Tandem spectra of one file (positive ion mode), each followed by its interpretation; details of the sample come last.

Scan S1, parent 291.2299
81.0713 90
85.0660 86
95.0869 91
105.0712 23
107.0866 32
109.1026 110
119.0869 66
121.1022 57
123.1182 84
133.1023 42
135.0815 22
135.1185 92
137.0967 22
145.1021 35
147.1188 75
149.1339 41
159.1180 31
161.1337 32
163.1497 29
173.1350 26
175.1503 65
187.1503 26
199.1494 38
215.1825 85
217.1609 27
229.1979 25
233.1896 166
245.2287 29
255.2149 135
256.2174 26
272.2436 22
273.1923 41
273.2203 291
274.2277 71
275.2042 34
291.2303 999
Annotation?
Losses from the precursor: H2O to 273.2203. Small ions: 123.1182 C9H15+, 85.0660 C5H9O+. tR 6.5 min.

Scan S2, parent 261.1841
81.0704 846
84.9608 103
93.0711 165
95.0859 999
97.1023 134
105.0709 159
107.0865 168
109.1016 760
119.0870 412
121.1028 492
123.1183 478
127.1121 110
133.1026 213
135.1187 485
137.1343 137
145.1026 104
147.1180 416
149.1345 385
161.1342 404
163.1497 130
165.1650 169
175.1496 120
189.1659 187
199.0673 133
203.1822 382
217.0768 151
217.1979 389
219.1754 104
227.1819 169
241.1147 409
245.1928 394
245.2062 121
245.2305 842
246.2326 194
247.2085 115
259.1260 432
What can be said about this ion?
Ion formula C17H25O2+; adduct and structure open. tR 6.5 min.

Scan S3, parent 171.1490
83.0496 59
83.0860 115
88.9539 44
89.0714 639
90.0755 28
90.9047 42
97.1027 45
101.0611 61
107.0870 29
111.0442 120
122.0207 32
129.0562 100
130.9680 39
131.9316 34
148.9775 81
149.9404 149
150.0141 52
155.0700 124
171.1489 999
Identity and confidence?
Likely formula C9H18N2O ([M+H]+, ion C9H19N2O+). tR 6.5 min.
Peak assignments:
  m/z 83.0496 C5H7O+
  m/z 83.0860 C6H11+
  m/z 89.0714 C3H9N2O+
  m/z 171.1489 precursor

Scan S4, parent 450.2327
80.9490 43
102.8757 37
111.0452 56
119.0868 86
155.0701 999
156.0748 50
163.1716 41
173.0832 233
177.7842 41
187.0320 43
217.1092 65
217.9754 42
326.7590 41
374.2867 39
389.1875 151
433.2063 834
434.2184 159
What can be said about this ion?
Likely 1,4,7,14,17,20-hexaoxacyclohexacosane-8,13,21,26-tetrone, O=C1CCCCC(=O)OCCOCCOC(=O)CCCCC(=O)OCCOCCO1 (C20H32O10, [M+NH4]+). Class: Carboxylic acids and derivatives. tR 6.5 min.
Peak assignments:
  m/z 111.0452 C6H7O2+
  m/z 119.0868 C9H11+
  m/z 155.0701 C8H11O3+
  m/z 217.1092 C10H17O5+
  m/z 433.2063 C20H33O10+
  m/z 434.2184 C20H34O10+•
Chance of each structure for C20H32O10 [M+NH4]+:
  1,4,7,14,17,20-hexaoxacyclohexacosane-8,13,21,26-tetrone, O=C1CCCCC(=O)OCCOCCOC(=O)CCCCC(=O)OCCOCCO1, p=72%
  something else, p=28%

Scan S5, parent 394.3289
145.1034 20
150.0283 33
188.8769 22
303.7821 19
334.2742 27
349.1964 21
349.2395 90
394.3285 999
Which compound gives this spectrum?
Ion formula probably C22H45NNaO3+. This ion alone may not settle the call. tR 6.5 min.

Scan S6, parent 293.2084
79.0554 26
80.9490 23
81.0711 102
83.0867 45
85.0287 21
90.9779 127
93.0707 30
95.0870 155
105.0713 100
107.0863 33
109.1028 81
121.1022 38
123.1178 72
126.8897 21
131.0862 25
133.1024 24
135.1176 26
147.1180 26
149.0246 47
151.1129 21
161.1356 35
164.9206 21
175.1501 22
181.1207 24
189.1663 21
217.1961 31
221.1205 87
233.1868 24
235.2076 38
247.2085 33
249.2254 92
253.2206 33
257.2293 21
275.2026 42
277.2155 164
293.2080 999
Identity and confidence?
Small ions: 123.1178 C9H15+, 93.0707 C7H9+, 85.0287 C4H5O2+, 83.0867 C6H11+, 79.0554 C6H7+. tR 6.5 min.

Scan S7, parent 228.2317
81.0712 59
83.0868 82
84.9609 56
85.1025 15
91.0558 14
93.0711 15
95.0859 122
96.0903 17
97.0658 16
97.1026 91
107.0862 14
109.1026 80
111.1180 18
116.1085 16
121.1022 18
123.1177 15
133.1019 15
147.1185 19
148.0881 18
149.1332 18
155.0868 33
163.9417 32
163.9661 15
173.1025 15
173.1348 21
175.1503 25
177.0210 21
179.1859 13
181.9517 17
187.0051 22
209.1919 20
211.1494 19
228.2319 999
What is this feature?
Ion formula probably C14H30NO+. tR 6.5 min.
Peak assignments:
  m/z 81.0712 C6H9+
  m/z 83.0868 C6H11+
  m/z 85.1025 C6H13+
  m/z 93.0711 C7H9+
  m/z 95.0859 C7H11+
  m/z 97.0658 C6H9O+
  m/z 97.1026 C7H13+
  m/z 107.0862 C8H11+
  m/z 109.1026 C8H13+
  m/z 111.1180 C8H15+
  m/z 116.1085 C6H14NO+
  m/z 121.1022 C9H13+
  m/z 123.1177 C9H15+
  m/z 228.2319 precursor

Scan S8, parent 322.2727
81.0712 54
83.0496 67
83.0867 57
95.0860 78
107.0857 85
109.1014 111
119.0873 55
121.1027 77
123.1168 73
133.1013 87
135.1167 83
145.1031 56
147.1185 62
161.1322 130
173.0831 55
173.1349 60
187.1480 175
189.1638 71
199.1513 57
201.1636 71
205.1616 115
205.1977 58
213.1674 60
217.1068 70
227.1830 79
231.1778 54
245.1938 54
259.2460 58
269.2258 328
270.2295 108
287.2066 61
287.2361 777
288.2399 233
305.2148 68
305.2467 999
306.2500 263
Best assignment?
Losses from the precursor: H2O + NH3 to 287.2361. Small ions: 135.1167 C10H15+, 133.1013 C10H13+, 123.1168 C9H15+, 109.1014 C8H13+, 107.0857 C8H11+, 95.0860 C7H11+, 83.0867 C6H11+, 83.0496 C5H7O+. tR 6.6 min.

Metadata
Organism: Homo sapiens
MS platform: Q Exactive
Preparation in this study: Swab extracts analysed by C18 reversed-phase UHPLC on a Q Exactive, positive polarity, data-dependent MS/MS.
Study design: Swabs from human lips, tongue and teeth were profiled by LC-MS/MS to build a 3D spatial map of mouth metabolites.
Material: mouth swab
Method: C18 RP-UHPLC, Q Exactive, positive mode
Study: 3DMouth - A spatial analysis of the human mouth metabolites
